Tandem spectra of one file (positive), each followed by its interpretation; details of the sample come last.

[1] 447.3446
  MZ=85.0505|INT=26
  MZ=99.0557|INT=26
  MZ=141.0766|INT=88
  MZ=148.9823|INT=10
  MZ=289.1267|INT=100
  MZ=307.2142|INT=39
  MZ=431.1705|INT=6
Fragments with one fitting formula: 141.0766 C5H9N4O+, 99.0557 C4H7N2O+. Observed at 3548 s.

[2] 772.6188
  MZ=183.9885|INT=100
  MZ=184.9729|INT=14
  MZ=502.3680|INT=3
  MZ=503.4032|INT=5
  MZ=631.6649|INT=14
Best ion formula, uncertain: C44H87NO7P+. Observed at 3597 s.

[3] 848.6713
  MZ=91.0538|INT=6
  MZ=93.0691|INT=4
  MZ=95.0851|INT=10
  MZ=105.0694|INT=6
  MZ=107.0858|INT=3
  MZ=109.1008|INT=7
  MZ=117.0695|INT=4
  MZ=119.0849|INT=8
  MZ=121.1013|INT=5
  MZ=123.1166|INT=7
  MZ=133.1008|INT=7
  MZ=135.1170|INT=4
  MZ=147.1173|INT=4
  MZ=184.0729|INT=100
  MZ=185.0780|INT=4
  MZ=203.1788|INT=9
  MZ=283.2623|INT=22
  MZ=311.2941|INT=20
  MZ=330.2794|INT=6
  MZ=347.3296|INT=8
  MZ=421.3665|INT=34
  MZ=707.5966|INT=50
Fragments with one fitting formula: 133.1008 C10H13+, 123.1166 C9H15+, 121.1013 C9H13+, 119.0849 C9H11+, 109.1008 C8H13+, 105.0694 C8H9+, 95.0851 C7H11+, 91.0538 C7H7+. Observed at 3621 s.

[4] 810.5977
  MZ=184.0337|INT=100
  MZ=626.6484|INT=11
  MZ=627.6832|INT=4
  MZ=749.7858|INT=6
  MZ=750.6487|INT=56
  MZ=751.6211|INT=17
Best ion formula, uncertain: C46H85NO8P+. Observed at 3456 s.

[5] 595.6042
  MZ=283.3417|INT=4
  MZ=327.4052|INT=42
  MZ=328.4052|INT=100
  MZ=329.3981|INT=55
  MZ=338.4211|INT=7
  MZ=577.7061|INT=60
Best ion formula, uncertain: C38H77N2O2+. The selected precursor is its M+2 isotope peak. Observed at 3764 s.

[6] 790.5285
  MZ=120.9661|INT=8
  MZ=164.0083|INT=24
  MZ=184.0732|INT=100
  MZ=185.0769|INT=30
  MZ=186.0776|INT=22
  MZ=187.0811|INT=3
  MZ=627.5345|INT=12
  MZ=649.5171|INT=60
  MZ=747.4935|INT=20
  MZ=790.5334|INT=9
Best ion formula, uncertain: C43H78NNaO8P+. This scan alone may not settle the call. Observed at 3415 s.
Peak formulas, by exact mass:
- 164.0083 = C2H8NNaO4P+
- 747.4935 = C41H73NaO8P+
- 790.5334 = C43H78NNaO8P+ precursor

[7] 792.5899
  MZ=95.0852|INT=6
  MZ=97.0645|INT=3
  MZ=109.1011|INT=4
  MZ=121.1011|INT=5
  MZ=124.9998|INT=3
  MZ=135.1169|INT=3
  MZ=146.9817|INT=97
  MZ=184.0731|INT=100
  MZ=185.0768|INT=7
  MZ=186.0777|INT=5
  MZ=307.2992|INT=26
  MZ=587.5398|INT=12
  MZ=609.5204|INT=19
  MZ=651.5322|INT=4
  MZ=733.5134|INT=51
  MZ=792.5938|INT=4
Best ion formula, uncertain: C44H84NNaO7P+. Observed at 3572 s.
Peak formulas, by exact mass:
- 95.0852 = C7H11+
- 109.1011 = C8H13+
- 121.1011 = C9H13+
- 146.9817 = C2H5NaO4P+
- 307.2992 = C21H39O+
- 733.5134 = C41H75NaO7P+
- 792.5938 = C44H84NNaO7P+ precursor

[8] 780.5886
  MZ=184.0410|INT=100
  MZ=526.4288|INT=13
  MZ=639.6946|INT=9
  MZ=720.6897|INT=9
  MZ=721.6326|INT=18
Best ion formula, uncertain: C45H83NO7P+. Observed at 3441 s.

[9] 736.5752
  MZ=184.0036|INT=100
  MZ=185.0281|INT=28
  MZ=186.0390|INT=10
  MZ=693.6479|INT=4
Tentative formulas, best first: C40H84NO6P2+ 0.28. Observed at 3432 s.

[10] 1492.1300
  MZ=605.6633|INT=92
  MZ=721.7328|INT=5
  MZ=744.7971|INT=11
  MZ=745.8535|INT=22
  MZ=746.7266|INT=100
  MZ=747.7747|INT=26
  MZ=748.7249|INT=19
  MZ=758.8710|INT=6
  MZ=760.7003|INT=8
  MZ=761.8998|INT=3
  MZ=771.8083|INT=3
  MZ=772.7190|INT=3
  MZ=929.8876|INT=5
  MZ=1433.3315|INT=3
Best ion formula, uncertain: C82H161N2O16P2+. This ion alone may not settle the call. Some main peaks are unassigned, so the spectrum may be mixed. Observed at 3539 s.

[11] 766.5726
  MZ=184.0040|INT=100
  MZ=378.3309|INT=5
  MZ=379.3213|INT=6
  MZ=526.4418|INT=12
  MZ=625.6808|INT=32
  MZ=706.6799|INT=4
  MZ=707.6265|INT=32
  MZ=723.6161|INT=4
Best ion formula, uncertain: C44H81NO7P+. Observed at 3480 s.

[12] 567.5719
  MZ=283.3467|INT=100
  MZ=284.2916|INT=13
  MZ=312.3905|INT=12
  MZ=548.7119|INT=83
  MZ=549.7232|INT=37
Best ion formula, uncertain: C36H73N2O2+. The selected precursor is its M+2 isotope peak. Observed at 3611 s.

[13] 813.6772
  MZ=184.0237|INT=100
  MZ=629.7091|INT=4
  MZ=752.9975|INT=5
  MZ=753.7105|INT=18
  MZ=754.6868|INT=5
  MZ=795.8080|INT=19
Best ion formula, uncertain: C47H94N2O6P+. Observed at 3718 s.

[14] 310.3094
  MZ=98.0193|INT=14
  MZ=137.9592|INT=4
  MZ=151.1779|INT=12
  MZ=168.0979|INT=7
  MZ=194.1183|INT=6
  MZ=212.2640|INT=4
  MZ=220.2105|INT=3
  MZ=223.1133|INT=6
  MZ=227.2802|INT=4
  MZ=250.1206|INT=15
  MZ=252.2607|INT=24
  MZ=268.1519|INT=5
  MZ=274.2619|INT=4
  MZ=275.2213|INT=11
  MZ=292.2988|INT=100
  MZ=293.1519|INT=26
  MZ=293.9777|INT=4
Best ion formula, uncertain: C20H40NO+. Observed at 3765 s.

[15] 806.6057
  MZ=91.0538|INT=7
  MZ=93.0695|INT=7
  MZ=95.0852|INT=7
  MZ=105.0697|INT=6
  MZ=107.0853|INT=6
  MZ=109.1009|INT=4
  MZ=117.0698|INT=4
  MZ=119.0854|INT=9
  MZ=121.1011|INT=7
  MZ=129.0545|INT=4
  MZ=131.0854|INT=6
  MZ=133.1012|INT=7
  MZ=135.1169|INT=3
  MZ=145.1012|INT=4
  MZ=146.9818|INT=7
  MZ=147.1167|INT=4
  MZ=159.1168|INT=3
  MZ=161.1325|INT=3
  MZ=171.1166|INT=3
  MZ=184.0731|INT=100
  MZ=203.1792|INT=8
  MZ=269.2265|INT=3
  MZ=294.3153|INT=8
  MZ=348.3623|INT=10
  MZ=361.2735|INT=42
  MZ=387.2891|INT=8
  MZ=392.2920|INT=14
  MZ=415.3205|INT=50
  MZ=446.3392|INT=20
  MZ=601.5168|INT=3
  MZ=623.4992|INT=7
Best ion formula, uncertain: C47H85NO7P+. Observed at 3694 s.
Peak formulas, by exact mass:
- 91.0538 = C7H7+
- 93.0695 = C7H9+
- 95.0852 = C7H11+
- 105.0697 = C8H9+
- 107.0853 = C8H11+
- 117.0698 = C9H9+
- 119.0854 = C9H11+
- 121.1011 = C9H13+
- 129.0545 = C6H9O3+
- 131.0854 = C10H11+
- 133.1012 = C10H13+
- 145.1012 = C11H13+
- 147.1167 = C11H15+
- 184.0731 = C5H15NO4P+
- 203.1792 = C15H23+
- 294.3153 = C20H40N+
- 348.3623 = C24H46N+
- 361.2735 = C23H37O3+
- 387.2891 = C25H39O3+
- 392.2920 = C20H43NO4P+
- 415.3205 = C27H43O3+
- 446.3392 = C24H49NO4P+
- 623.4992 = C34H72O7P+

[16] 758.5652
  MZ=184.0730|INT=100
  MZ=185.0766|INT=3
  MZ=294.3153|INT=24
A weak lead: PC 34:2, C42H80NO8P, [M+H]+. Observed at 3463 s.
Peak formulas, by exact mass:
- 184.0730 = C5H15NO4P+
- 294.3153 = C20H40N+

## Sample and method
Source: Papio anubis
Instrument: LTQ Orbitrap Velos (Thermo Scientific)
Preparation in this study: Lipid extraction from fetal left ventricle tissue; nanoACQUITY UPLC HSS T3 reverse-phase column, positive ESI, LTQ Orbitrap Velos, m/z 200-2000.
This injection: material: fetal cardiac tissue
Title: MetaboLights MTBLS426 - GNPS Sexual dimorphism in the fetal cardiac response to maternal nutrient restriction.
